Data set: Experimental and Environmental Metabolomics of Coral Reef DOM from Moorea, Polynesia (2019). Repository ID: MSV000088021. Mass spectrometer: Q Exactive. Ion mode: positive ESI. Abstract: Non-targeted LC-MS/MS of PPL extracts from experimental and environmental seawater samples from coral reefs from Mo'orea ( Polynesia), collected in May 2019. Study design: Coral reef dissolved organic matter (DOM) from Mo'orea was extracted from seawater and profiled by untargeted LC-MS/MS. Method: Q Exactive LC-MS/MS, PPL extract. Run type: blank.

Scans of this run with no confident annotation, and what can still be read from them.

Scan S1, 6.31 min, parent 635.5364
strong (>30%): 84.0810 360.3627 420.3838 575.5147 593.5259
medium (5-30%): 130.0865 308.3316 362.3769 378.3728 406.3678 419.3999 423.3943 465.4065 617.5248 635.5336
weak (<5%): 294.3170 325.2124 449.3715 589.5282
Tentative composition C38H71N2O5+.
Fragment ions: 635.5336 = precursor; 617.5248 = C38H69N2O4+ (H2O lost); 593.5259 = C36H69N2O4+ (C2H2O lost); 589.5282 = C37H69N2O3+ (CH2O2 lost); 575.5147 = C36H67N2O3+ (C2H4O2 lost); 465.4065 = C28H53N2O3+; 423.3943 = C26H51N2O2+; 420.3838 = C27H50NO2+; 419.3999 = C27H51N2O+; 406.3678 = C26H48NO2+; 378.3728 = C25H48NO+; 362.3769 = C25H48N+; 360.3627 = C25H46N+; 308.3316 = C21H42N+; 294.3170 = C20H40N+; 130.0865 = C6H12NO2+; 84.0810 = C5H10N+

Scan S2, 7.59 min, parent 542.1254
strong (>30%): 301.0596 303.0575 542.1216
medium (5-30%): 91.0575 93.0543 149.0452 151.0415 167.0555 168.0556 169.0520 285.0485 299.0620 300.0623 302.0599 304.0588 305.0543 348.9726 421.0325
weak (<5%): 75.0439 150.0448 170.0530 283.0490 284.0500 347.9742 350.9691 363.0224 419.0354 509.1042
Fragments with one fitting formula: 93.0543 C3H9O3+, 75.0439 C3H7O2+.

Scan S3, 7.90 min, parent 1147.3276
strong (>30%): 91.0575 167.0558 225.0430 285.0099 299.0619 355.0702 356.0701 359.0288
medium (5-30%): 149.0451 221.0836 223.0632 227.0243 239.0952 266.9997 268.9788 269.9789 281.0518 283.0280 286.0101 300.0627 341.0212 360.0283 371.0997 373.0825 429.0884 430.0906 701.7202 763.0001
Likely siloxane background ion.

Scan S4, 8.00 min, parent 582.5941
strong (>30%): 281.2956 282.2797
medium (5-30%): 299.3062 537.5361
[M+NH4]+ of C36H72N2O2; a weak lead is N-[2-(hexadecanoylamino)ethyl]octadecanamide, CCCCCCCCCCCCCCCCCC(=O)NCCNC(=O)CCCCCCCCCCCCCCC or something close to it.
Candidates for C36H72N2O2 [M+NH4]+, with the chance of each: 0.65 N-[2-(hexadecanoylamino)ethyl]octadecanamide, CCCCCCCCCCCCCCCCCC(=O)NCCNC(=O)CCCCCCCCCCCCCCC; 0.35 other
Fragment ions: 537.5361 = C34H69N2O2+ (C2H7N lost); 299.3062 = C18H39N2O+; 282.2797 = C18H36NO+; 281.2956 = C18H37N2+

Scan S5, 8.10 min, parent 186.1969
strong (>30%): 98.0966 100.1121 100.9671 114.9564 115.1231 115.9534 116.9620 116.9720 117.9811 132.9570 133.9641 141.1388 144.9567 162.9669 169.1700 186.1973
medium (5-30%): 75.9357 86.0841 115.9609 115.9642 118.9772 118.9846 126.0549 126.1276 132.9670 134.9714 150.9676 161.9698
Tentative composition C10H24N3+. Some main peaks are unassigned, so the spectrum may be mixed.

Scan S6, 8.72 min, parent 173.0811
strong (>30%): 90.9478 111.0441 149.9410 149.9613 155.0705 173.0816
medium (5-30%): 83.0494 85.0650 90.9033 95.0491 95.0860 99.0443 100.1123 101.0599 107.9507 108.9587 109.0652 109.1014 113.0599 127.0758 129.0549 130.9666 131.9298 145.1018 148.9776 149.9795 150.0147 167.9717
Tentative composition C8H13O4+. May be an in-source fragment.
